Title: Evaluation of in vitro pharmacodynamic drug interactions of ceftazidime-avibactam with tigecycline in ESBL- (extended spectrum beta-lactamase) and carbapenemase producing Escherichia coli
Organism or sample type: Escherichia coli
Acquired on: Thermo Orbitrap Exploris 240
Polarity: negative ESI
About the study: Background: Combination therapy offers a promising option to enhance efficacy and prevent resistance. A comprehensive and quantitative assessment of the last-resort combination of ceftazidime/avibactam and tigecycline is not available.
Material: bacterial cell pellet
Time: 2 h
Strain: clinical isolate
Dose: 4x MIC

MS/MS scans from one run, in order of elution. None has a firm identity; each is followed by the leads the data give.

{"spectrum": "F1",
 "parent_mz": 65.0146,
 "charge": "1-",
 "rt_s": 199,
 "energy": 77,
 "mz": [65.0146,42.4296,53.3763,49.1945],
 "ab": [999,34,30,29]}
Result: Tentative composition C3HN2-. This scan alone may not settle the call.

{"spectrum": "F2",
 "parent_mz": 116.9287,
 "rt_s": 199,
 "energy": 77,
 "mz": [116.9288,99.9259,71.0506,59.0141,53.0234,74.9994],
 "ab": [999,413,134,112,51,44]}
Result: Unassigned.

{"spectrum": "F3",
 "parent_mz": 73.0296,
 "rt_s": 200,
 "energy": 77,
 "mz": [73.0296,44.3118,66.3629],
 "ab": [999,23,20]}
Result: Tentative composition C3H5O2-. This scan alone may not settle the call.

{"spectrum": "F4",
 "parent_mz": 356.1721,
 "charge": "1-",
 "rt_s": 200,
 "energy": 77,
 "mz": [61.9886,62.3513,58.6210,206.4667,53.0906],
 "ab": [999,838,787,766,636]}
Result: Tentative composition C17H26NO7-. This scan alone may not settle the call. Much of the strong signal is not assigned to this ion.

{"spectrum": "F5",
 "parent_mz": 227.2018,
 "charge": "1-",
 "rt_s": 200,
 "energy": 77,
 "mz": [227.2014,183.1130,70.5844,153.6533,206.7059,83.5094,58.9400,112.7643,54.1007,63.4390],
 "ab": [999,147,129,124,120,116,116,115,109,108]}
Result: Tentative composition C14H27O2-. Much of the strong signal is not assigned to this ion.

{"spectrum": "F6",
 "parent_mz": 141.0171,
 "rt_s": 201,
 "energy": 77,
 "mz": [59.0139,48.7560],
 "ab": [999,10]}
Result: Tentative composition C4H6NaO4-. This ion alone may not settle the call. Estimated probability 0.84.
Fragment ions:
- 59.0139: C2H3O2-

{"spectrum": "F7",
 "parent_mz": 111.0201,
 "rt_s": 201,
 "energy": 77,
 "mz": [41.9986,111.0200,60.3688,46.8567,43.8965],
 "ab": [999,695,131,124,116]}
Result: Ion formula C4H3N2O2-; adduct and structure open. This scan alone may not settle the call. Estimated probability 0.98.
Fragment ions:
- 111.0200: precursor
- 41.9986: CNO-

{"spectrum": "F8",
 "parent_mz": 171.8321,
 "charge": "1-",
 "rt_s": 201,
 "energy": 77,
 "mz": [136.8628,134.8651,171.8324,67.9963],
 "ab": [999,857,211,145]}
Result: Likely inorganic or metal-containing ion. This scan alone may not settle the call. Estimated probability 0.78.

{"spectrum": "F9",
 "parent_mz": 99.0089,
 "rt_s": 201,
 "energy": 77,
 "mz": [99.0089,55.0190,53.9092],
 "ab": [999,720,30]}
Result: C4H3O3-; most likely C4H4O3 as [M-H]-. No structure assigned. This scan alone may not settle the call. Estimated probability 0.89.
Possible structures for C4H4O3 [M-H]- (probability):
- 0.31 Succinic anhydride, O=C1CCC(=O)O1
- 0.06 4-oxooxetane-2-carbaldehyde, O=CC1CC(=O)O1
- 0.63 not listed
Fragment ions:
- 99.0089: precursor
- 55.0190: C3H3O-

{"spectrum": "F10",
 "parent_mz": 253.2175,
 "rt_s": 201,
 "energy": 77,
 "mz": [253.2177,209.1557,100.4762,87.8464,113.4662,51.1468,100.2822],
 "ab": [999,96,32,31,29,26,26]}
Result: Ion formula C16H29O2-; adduct and structure open. This scan alone may not settle the call.

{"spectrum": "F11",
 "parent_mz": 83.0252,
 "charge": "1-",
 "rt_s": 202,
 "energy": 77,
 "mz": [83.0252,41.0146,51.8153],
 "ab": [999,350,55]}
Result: C3H3N2O-; most likely C3H4N2O as [M-H]-. No structure assigned. This scan alone may not settle the call. Estimated probability 0.91.
Possible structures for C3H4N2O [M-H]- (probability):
- 0.33 N-cyanoacetamide, CC(=O)NC#N
- 0.67 not listed

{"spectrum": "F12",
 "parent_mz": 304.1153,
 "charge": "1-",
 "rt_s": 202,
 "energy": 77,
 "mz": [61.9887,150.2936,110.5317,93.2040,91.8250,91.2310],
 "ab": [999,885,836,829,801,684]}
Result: Tentative composition C11H18N3O7-. This scan alone may not settle the call. Much of the strong signal is not assigned to this ion.

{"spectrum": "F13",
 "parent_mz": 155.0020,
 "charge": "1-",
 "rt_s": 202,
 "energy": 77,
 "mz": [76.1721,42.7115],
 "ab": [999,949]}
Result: Tentative composition C3H7O5S-. This scan alone may not settle the call.

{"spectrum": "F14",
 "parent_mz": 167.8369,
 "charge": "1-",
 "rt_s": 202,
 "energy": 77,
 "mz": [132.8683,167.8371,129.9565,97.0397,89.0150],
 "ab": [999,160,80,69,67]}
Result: Likely inorganic or metal-containing ion. Estimated probability 0.65.

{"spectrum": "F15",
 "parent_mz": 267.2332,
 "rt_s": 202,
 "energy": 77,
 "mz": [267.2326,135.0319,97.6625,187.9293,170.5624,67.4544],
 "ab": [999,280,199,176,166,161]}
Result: Tentative composition C17H31O2-. This scan alone may not settle the call.

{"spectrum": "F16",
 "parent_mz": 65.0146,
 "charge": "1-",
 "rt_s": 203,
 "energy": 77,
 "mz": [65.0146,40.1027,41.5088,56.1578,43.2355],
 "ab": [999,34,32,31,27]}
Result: Ion formula C3HN2-; adduct and structure open. This scan alone may not settle the call.

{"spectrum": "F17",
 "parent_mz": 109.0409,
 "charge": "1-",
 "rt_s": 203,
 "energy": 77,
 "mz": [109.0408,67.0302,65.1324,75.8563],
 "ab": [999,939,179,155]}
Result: C5H5N2O-; most likely C5H6N2O as [M-H]-. No structure assigned. This scan alone may not settle the call. Estimated probability 0.91.
Possible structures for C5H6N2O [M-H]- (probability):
- 0.33 1-Acetylimidazole, CC(=O)n1ccnc1
- 0.03 1-imidazol-1-ylethenol, C=C(O)n1ccnc1
- 0.64 not listed
Fragment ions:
- 109.0408: precursor
- 67.0302: C3H3N2-

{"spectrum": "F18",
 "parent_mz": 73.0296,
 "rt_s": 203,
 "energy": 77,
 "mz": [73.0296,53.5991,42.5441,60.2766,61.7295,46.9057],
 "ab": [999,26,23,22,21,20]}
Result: Ion formula C3H5O2-; adduct and structure open. This scan alone may not settle the call.

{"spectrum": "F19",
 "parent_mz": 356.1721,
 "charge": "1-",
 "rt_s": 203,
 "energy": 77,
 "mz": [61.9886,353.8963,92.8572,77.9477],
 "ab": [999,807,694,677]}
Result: Tentative composition C17H26NO7-. This scan alone may not settle the call. Much of the strong signal is not assigned to this ion.

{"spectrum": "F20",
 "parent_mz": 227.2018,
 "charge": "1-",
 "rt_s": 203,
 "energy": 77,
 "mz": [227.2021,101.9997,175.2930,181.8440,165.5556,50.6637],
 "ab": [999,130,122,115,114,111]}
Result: Ion formula C14H27O2-; adduct and structure open. This scan alone may not settle the call.

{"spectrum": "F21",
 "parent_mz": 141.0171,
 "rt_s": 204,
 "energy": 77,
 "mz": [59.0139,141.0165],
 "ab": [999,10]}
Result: Tentative composition C4H6NaO4-. This ion alone may not settle the call. Estimated probability 0.85.
Fragment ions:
- 141.0165: precursor
- 59.0139: C2H3O2-

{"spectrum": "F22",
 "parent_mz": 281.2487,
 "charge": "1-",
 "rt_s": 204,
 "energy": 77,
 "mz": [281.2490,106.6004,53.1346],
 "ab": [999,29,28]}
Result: Ion formula C18H33O2-; adduct and structure open. This scan alone may not settle the call.

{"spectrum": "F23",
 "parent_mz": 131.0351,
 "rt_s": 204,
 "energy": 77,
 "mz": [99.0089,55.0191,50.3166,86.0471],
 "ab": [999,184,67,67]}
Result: Ion formula C5H7O4-; adduct and structure open. Estimated probability 0.99.
Fragment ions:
- 99.0089: C4H3O3-
- 55.0191: C3H3O-

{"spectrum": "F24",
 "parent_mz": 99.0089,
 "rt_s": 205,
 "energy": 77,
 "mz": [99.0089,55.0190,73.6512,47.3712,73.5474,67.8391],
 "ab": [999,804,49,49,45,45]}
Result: C4H3O3-; most likely C4H4O3 as [M-H]-. No structure assigned. This scan alone may not settle the call. Estimated probability 0.92.
Possible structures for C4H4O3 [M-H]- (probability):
- 0.29 Succinic anhydride, O=C1CCC(=O)O1
- 0.04 4-oxobut-3-enoic acid, O=C=CCC(=O)O
- 0.04 3-methyloxirene-2-carboxylic acid, CC1=C(C(=O)O)O1
- 0.03 2H-oxete-3-carboxylic acid, O=C(O)C1=COC1
- 0.60 not listed
Fragment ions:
- 99.0089: precursor
- 55.0190: C3H3O-

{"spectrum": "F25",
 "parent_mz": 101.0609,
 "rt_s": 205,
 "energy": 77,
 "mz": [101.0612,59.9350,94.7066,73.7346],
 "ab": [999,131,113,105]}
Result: Ion formula C5H9O2-; adduct and structure open. This scan alone may not settle the call.

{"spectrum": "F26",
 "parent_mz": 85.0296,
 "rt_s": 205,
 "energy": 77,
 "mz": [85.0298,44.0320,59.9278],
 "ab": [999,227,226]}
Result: Tentative composition C4H5O2-. This scan alone may not settle the call.

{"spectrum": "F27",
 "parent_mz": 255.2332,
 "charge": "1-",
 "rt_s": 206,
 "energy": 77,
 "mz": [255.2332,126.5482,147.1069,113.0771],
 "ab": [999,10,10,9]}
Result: Ion formula C16H31O2-; adduct and structure open. This scan alone may not settle the call.

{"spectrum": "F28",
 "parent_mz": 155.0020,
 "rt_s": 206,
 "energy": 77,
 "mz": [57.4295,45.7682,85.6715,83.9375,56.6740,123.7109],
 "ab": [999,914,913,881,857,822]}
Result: Tentative composition C3H7O5S-. This scan alone may not settle the call. Much of the strong signal is not assigned to this ion.

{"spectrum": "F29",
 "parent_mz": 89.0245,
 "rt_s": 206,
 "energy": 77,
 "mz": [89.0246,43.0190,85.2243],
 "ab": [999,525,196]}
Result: Ion formula C3H5O3-; adduct and structure open. This scan alone may not settle the call. Estimated probability 0.98.
Fragment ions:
- 89.0246: precursor
- 43.0190: C2H3O-

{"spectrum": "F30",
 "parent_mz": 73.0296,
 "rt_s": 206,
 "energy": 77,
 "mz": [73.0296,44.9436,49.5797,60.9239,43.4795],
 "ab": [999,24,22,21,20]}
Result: Ion formula C3H5O2-; adduct and structure open. This scan alone may not settle the call.
